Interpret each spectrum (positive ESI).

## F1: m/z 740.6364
155.1087 | 16
282.2790 | 29 C18H36NO+
361.2791 | 27
439.3410 | 86 C26H47O5+
467.3726 | 579 C28H51O5+
495.4032 | 19
495.4174 | 18
551.5035 | 305 C35H67O4+
565.5087 | 24
740.6365 | 999 C44H86NO7+ precursor
Best ion formula, uncertain: C44H86NO7+. RT 8.5 min.

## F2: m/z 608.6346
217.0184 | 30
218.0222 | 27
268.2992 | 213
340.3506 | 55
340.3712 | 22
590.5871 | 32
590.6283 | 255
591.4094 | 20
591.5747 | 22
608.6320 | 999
Losses from the precursor: H2O to 590.6283. Formula candidates: C40H82NO2+, score 0.33. RT 9.0 min.

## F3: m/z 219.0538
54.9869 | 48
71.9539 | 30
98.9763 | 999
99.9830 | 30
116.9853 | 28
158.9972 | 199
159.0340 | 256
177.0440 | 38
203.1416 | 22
Reads as metal adduct ion. RT 8.8 min.

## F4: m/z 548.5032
107.0499 | 202 C7H7O+
149.0594 | 420 C9H9O2+
163.1098 | 90
167.0709 | 223 C9H11O3+
205.1181 | 26
419.3518 | 744 C27H47O3+
428.0052 | 39
475.4138 | 999 C31H55O3+ (C4H11N lost)
531.4885 | 103
548.5045 | 689 C35H66NO3+ precursor
Likely Irganox 1076, CCCCCCCCCCCCCCCCCCOC(=O)CCc1cc(C(C)(C)C)c(O)c(C(C)(C)C)c1 or a close isomer (C35H62O3, [M+NH4]+). Likely class: Fatty Acyls. RT 8.3 min.
Chance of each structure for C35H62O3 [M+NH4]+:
Irganox 1076, CCCCCCCCCCCCCCCCCCOC(=O)CCc1cc(C(C)(C)C)c(O)c(C(C)(C)C)c1: 77%
octadecyl 3-(2,3-ditert-butyl-4-hydroxyphenyl)propanoate, CCCCCCCCCCCCCCCCCCOC(=O)CCc1ccc(O)c(C(C)(C)C)c1C(C)(C)C: 3%
something else: 20%

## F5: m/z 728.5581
294.3158 | 41 C20H40N+
307.2997 | 38 C21H39O+
337.2748 | 759 C21H37O3+
339.2894 | 33 C21H39O3+
392.2932 | 385
460.2844 | 58 C23H43NO6P+
466.3342 | 16
587.5409 | 241 C39H71O3+
710.5496 | 31 C41H77NO6P+ (H2O lost)
728.5589 | 999 C41H79NO7P+ precursor
Tentatively the lipid PE O-36:3 (C41H78NO7P, [M+H]+). RT 7.4 min.

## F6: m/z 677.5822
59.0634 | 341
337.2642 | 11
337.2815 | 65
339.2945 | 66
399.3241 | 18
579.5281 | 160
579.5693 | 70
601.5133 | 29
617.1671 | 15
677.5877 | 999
Composition C41H77N2O5+; not identified further. Another ion of the same compound would help confirm this. RT 7.7 min.

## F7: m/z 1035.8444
282.2794 | 139 C18H36NO+
307.3067 | 26
310.3099 | 581 C20H40NO+
611.5370 | 333
639.5734 | 70
722.5128 | 43 C41H73NO7P+
750.5542 | 155 C44H79O7P+•
841.7291 | 36
1018.8225 | 999 C61H113NO8P+ (NH3 lost)
Best ion formula, uncertain: C61H116N2O8P+. RT 9.0 min.

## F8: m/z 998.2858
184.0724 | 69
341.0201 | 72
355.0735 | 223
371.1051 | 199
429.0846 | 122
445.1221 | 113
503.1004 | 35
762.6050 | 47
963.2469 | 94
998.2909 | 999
Reads as siloxane background ion. RT 7.3 min.

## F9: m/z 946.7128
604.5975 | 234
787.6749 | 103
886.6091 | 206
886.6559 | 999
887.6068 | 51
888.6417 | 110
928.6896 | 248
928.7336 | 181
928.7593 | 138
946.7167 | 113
Composition C52H100NO13+; not identified further. This scan alone may not settle the call. RT 7.8 min.

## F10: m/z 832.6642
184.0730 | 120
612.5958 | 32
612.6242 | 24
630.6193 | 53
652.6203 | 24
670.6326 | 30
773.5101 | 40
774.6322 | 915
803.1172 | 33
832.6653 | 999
Probably HexCer 42:2;O2, C48H91NO8, as [M+Na]+. Another ion of the same compound would help confirm this. RT 7.8 min.

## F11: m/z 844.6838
184.0739 | 116 C5H15NO4P+
786.5978 | 999 C44H85NO8P+ (C4H10 lost)
Ion C48H95NO8P+, likely [M+H]+ of C48H94NO8P; structure open. Likely class: Glycerophospholipids. RT 7.1 min.

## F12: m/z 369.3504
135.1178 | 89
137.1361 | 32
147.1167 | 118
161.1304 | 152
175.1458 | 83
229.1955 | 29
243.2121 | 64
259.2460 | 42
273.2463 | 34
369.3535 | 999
Composition C27H45+; not identified further. RT 8.6 min.

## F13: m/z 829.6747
184.0743 | 254 C5H15NO4P+
465.3477 | 21 C23H50N2O5P+
646.4984 | 6
770.4877 | 10
770.6041 | 7
771.6226 | 270 C45H88O7P+ (C2H6N2 lost)
811.6506 | 10
829.6755 | 999 C47H94N2O7P+ precursor
Ion C47H94N2O7P+, likely [M+H]+ of C47H93N2O7P; structure open. RT 7.0 min.

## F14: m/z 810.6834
184.0740 | 290 C9H12O4+•
264.2690 | 247 C18H34N+
282.2803 | 26
612.6086 | 127 C42H78NO+
614.6265 | 21
627.5842 | 53
630.6160 | 504 C42H80NO2+
648.6193 | 67
751.5749 | 98
792.6726 | 999 C48H90NO7+ (H2O lost)
Tentatively the lipid HexCer 42:2;O2 (C48H91NO8, [M+H]+). RT 8.0 min.

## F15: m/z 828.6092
184.0741 | 191 C5H15NO4P+
769.5053 | 8
770.6049 | 348 C44H85NO7P+ (C2H2O2 lost)
828.6124 | 999 C46H87NO9P+ precursor
Best ion formula, uncertain: C46H87NO9P+. Another ion of the same compound would help confirm this. RT 6.8 min.

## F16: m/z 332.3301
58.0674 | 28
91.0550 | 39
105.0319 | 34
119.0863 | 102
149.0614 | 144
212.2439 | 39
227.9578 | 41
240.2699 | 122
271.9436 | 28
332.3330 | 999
Composition C23H42N+; not identified further. RT 8.9 min.

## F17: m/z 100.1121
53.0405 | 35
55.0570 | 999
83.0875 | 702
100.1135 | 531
Composition C6H14N+; not identified further. RT 8.9 min.

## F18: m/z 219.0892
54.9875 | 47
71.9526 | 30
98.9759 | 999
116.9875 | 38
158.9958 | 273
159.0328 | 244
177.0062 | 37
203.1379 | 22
Reads as metal adduct ion. RT 7.6 min.

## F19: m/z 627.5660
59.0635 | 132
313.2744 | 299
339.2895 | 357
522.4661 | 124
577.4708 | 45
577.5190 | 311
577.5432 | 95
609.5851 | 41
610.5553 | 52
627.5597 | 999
Formula candidates: C37H75N2O5+, score 0.11. RT 8.0 min.

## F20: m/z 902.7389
184.0731 | 58
293.2106 | 192 C18H29O3+
575.5001 | 477
603.4607 | 73 C37H63O6+
603.5375 | 80 C39H71O4+
605.4773 | 610 C37H65O6+
629.4763 | 999 C39H65O6+
631.4966 | 91 C39H67O6+
867.7039 | 88 C55H95O7+ (H2O + NH3 lost)
885.7242 | 182 C55H97O8+ (NH3 lost)
Best ion formula, uncertain: C55H100NO8+. RT 8.8 min.

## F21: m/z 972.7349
264.2686 | 157 C18H34N+
600.6026 | 39
612.6034 | 118
630.6145 | 920
648.6255 | 136
792.6853 | 34
912.6216 | 43
912.6606 | 72
954.7194 | 999 C54H100NO12+ (H2O lost)
972.7298 | 968 C54H102NO13+ precursor
Tentatively the lipid Hex2Cer 42:2;O2 (C54H101NO13, [M+H]+). RT 7.7 min.

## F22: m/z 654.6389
300.2891 | 33 C18H38NO2+
355.2762 | 25
381.2945 | 33
383.3102 | 35
409.3369 | 25
549.5041 | 53
581.2438 | 49
636.6341 | 297 C41H82NO3+ (H2O lost)
637.3030 | 95
654.6386 | 999 C41H84NO4+ precursor
Tentatively the lipid Cer 41:0;O3 (C41H83NO4, [M+H]+). RT 8.6 min.

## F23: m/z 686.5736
313.2431 | 96
313.2610 | 62
337.2719 | 135
339.2887 | 491 C21H39O3+
387.2875 | 480 C25H39O3+
389.3087 | 134 C25H41O3+
651.5143 | 212
651.5601 | 76 C43H73NO3+•
669.5407 | 663
686.5685 | 999 C43H76NO5+ precursor
Composition C43H76NO5+; not identified further. Likely class: Glycerolipids. This scan alone may not settle the call. RT 7.7 min.

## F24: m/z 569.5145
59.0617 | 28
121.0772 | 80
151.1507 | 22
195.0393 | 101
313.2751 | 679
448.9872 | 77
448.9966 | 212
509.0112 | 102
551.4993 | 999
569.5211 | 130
Composition C35H69O5+; not identified further. This scan alone may not settle the call. RT 8.0 min.

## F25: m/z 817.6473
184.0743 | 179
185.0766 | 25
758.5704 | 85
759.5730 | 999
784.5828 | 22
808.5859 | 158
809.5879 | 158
Best ion formula, uncertain: C46H91NO8P+. What was isolated is the M+1 isotope of that ion. RT 6.4 min.

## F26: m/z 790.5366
125.0000 | 28
184.0739 | 999 C5H15NO4P+
480.3436 | 29
550.3300 | 70 C30H49NO6P+
605.5514 | 354 C39H73O4+
649.5179 | 314
788.0481 | 51
Best ion formula, uncertain: C45H77NO8P+. Likely class: Glycerophospholipids. RT 6.5 min.

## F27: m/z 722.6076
59.0619 | 48
161.1314 | 36
319.2296 | 53
369.3516 | 999 C27H45+
370.3674 | 30
371.3589 | 39
579.3604 | 81
607.5653 | 153 C39H75O4+
687.5748 | 45 C47H75O3+ (H2O + NH3 lost)
705.5016 | 652
Probably CE 20:4;O2, C47H76O4, as [M+NH4]+. RT 8.9 min.

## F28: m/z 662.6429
252.2662 | 21
264.2692 | 182 C18H34N+
266.2835 | 21
278.2844 | 203 C19H36N+
282.2821 | 24
296.2966 | 31
626.6237 | 112 C43H80NO+ (2 H2O lost)
644.6332 | 999 C43H82NO2+ (H2O lost)
662.6402 | 271 C43H84NO3+ precursor
Tentatively the lipid Cer 43:2;O2 (C43H83NO3, [M+H]+). RT 8.7 min.

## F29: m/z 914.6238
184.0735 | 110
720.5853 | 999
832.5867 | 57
Best ion formula, uncertain: C51H90NNaO9P+. Another ion of the same compound would help confirm this. RT 7.1 min.

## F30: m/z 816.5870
146.9807 | 8
184.0735 | 43
185.0779 | 8
186.0777 | 8
611.5452 | 7
633.5188 | 38
757.5135 | 218 C43H75NaO7P+ (C3H9N lost)
758.5687 | 180
812.6110 | 8
816.5936 | 999 C46H84NNaO7P+ precursor
Ion C46H84NNaO7P+, likely [M+Na]+ of C46H84NO7P; structure open. Likely class: Glycerophospholipids. RT 7.2 min.

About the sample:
Source: Homo sapiens
Run details: time: baseline before first ECT; method: QTOF positive mode; material: blood plasma; clinical group: treatment-resistant depression; treatment: electroconvulsive therapy
Data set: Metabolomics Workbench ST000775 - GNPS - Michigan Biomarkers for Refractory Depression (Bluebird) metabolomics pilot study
